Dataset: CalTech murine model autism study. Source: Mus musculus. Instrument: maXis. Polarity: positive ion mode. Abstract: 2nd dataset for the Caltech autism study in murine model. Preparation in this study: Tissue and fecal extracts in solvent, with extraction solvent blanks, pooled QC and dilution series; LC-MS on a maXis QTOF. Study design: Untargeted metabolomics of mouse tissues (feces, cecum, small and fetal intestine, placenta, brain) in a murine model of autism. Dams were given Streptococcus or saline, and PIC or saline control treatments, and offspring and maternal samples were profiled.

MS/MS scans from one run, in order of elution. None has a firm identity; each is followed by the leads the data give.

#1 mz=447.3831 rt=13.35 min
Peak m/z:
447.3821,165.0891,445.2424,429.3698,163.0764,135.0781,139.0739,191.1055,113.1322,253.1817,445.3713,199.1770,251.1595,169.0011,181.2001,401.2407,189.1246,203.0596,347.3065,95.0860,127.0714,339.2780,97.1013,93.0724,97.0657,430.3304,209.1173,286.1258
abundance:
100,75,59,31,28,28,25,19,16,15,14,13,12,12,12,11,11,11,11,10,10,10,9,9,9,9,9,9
Tentative composition C29H51O3+.

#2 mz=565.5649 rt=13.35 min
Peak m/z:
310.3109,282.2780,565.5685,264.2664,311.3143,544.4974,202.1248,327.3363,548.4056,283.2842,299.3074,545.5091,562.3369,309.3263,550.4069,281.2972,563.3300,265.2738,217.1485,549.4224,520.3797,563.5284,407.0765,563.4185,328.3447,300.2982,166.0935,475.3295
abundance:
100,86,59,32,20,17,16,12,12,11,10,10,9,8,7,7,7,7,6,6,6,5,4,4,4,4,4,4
[M+H]+ of C36H72N2O2; a weak lead is N-[2-(hexadecanoylamino)ethyl]octadecanamide, CCCCCCCCCCCCCCCCCC(=O)NCCNC(=O)CCCCCCCCCCCCCCC or something close to it. This scan alone may not settle the call. Estimated probability 0.69.
Possible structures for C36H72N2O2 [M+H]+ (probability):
- N-[2-(hexadecanoylamino)ethyl]octadecanamide, CCCCCCCCCCCCCCCCCC(=O)NCCNC(=O)CCCCCCCCCCCCCCC 0.69
- other 0.31

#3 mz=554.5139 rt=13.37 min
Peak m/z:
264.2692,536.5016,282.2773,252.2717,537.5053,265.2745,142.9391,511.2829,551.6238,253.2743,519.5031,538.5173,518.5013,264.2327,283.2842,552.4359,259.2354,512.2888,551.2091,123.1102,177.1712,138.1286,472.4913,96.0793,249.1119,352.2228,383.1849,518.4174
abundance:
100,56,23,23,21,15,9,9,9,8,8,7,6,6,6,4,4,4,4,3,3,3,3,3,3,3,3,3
Mass differences fit H2O to 536.5016. The ion is C34H68NO4+. This scan alone may not settle the call.

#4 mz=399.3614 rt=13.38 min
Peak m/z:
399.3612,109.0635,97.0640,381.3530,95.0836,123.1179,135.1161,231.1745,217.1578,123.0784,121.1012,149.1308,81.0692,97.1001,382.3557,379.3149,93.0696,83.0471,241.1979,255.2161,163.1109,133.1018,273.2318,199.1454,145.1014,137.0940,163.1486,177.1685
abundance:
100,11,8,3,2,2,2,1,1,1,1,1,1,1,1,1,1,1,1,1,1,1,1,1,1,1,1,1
The ion is C28H47O+. This scan alone may not settle the call.

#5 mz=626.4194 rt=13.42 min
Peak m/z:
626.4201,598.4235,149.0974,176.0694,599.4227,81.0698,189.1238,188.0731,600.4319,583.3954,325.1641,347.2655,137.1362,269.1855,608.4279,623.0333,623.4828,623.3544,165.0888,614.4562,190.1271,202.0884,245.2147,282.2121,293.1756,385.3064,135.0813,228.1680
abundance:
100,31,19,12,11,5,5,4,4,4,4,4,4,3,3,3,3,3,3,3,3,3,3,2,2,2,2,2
Mass differences fit CO to 598.4235. By mass alone: 81.0698 C6H9+. No confident formula. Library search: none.

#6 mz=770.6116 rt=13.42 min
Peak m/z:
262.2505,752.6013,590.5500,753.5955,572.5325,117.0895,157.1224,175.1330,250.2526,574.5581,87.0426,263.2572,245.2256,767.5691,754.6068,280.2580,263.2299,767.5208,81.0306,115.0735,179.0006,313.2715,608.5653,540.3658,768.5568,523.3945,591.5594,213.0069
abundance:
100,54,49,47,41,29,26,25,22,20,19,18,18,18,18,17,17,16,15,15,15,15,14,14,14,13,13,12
Mass differences fit H2O to 752.6013, C6H12O6 to 590.5500. The ion is C44H84NO9+. This scan alone may not settle the call.

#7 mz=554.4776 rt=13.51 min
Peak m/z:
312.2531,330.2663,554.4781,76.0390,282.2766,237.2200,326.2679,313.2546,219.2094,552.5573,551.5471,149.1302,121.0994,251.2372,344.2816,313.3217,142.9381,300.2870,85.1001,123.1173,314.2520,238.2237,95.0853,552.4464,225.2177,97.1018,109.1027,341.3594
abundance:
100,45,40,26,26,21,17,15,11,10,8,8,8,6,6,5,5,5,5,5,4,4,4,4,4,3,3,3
C33H64NO5+; most likely C33H63NO5 as [M+H]+. No structure assigned. This scan alone may not settle the call. Estimated probability 0.76.
Possible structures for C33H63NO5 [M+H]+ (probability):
- Topostin B-553, CCCCCCCCCCCCCC(CC(=O)NCC(=O)O)OC(=O)CCCCCCCCCCCC(C)C 0.22
- 2-(9-tetradecanoyloxyheptadecanoylamino)acetic acid, CCCCCCCCCCCCCC(=O)OC(CCCCCCCC)CCCCCCCC(=O)NCC(=O)O 0.05
- 2-(7-icosanoyloxyundecanoylamino)acetic acid, CCCCCCCCCCCCCCCCCCCC(=O)OC(CCCC)CCCCCC(=O)NCC(=O)O 0.04
- 2-(9-undecanoyloxyicosanoylamino)acetic acid, CCCCCCCCCCCC(CCCCCCCC(=O)NCC(=O)O)OC(=O)CCCCCCCCCC 0.03
- other 0.66

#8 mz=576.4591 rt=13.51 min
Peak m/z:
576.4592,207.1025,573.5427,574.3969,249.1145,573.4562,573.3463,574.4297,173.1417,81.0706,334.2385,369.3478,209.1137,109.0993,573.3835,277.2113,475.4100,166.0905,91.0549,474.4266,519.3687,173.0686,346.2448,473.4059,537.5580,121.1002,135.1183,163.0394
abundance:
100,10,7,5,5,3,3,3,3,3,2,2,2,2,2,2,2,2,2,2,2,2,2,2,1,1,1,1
The ion is C33H63NNaO5+. Another ion of the same compound would help confirm this.

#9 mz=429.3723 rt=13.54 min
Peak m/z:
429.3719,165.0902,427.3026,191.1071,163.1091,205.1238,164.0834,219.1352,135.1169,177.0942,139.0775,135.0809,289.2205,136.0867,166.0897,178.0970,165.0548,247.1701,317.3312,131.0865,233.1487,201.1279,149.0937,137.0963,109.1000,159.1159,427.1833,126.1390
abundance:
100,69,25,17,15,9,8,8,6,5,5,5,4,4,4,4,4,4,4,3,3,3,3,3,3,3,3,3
The ion is C29H49O2+. This scan alone may not settle the call. Estimated probability 0.94.
Possible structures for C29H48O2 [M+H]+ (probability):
- C=C(C)CCCC(C)CCCC(C)CCCC1(C)CCc2c(C)c(O)c(C)c(C)c2O1 0.30
- C=C(C)C(CCC(C)CCCC(C)C)CCC1(C)CCc2c(C)c(O)c(C)c(C)c2O1 0.03
- other 0.67

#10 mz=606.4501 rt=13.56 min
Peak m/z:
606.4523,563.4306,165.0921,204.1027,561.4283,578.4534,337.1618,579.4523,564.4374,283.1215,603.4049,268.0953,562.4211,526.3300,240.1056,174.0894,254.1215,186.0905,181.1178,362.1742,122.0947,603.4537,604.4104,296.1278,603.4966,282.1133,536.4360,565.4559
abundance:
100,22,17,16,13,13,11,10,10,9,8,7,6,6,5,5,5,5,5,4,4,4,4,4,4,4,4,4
Mass differences fit CO to 578.4534, CH3NO to 561.4283. No confident formula. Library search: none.

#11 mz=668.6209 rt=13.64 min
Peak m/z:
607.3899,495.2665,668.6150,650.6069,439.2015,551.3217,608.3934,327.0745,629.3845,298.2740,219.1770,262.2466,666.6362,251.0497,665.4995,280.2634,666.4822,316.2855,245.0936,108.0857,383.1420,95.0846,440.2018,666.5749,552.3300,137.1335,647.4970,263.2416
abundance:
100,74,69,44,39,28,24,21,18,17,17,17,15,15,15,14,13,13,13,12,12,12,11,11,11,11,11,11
Tentative composition C41H82NO5+. This scan alone may not settle the call. Some main peaks are unassigned, so the spectrum may be mixed.

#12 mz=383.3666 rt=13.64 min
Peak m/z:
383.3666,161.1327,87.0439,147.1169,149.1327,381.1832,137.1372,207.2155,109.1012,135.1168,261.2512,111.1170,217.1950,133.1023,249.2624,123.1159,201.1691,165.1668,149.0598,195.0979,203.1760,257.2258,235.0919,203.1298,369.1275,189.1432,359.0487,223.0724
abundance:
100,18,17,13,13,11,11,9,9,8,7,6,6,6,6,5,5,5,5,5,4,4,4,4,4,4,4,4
The ion is C28H47+.

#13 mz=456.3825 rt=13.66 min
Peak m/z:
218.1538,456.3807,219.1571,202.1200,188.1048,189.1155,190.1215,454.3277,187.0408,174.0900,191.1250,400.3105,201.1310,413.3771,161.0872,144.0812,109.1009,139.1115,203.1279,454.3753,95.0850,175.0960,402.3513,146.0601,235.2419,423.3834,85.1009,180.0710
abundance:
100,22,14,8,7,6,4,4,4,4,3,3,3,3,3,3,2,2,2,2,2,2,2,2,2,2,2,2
Candidate ion formulas, none certain: C30H50NO2+ 0.48. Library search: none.

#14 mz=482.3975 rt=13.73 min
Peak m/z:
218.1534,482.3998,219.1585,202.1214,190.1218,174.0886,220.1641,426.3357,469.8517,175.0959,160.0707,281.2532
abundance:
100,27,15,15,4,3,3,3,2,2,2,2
Candidate ion formulas, none certain: C32H52NO2+ 0.66. If right, neutral C32H51NO2, [M+H]+. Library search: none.

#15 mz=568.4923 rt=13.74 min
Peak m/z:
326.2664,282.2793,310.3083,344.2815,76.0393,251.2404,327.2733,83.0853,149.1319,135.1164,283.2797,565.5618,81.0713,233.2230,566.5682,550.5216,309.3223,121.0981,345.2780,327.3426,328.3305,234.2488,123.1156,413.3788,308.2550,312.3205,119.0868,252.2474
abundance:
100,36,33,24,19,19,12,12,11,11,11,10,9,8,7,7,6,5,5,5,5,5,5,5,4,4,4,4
The ion is C34H66NO5+. This scan alone may not settle the call.

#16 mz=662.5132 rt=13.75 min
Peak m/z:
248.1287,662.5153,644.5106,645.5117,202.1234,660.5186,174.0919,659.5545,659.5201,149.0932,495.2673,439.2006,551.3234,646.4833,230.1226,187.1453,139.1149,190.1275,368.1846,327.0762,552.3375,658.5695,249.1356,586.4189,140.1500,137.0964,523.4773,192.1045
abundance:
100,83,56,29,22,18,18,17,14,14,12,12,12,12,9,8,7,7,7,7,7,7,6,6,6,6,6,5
Fragment formulas: 646.4833 C42H64NO4+, 368.1846 C22H26NO4+, 137.0964 C9H13O+. Tentative composition C43H68NO4+.

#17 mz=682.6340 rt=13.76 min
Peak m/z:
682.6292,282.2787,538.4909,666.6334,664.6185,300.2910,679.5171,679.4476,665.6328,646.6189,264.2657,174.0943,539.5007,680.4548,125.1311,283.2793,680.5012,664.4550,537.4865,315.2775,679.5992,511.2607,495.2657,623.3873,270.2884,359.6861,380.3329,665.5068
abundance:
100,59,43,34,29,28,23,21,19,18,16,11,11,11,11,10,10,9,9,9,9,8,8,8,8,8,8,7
Main product ions: 539.5007 C34H67O4+, 537.4865 C34H65O4+, 282.2787 C18H36NO+. Probably Cer 42:1;O4, C42H83NO5, as [M+H]+.

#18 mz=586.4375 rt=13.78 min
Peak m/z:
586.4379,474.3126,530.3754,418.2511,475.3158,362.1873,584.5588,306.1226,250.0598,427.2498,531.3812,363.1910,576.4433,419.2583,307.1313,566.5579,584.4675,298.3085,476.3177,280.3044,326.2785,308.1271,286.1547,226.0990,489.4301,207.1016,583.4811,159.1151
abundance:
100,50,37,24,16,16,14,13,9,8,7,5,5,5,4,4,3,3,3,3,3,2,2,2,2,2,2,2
Mass differences fit C4H8 to 530.3754. C36H61NO3P+; most likely C36H60NO3P as [M+H]+. No structure assigned. Estimated probability 0.79.
Possible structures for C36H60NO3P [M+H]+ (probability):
- CCCCN(CCCC)P(=O)(Oc1ccc(C(C)(C)C)cc1C(C)(C)C)Oc1ccc(C(C)(C)C)cc1C(C)(C)C (in silico) 0.11
- CC(C)(C)c1cc(C(C)(C)C)c(OP(N)(=O)Oc2c(C(C)(C)C)cc(C(C)(C)C)cc2C(C)(C)C)c(C(C)(C)C)c1 (in silico) 0.03
- other 0.86

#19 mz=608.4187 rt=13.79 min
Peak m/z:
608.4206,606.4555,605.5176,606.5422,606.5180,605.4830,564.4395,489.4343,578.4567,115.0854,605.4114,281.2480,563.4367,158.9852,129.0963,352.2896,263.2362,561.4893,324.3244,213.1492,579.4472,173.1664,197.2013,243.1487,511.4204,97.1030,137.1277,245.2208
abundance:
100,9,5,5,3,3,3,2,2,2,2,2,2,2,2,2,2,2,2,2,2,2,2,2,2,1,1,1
Tentative composition C36H60NNaO3P+. Another ion of the same compound would help confirm this.
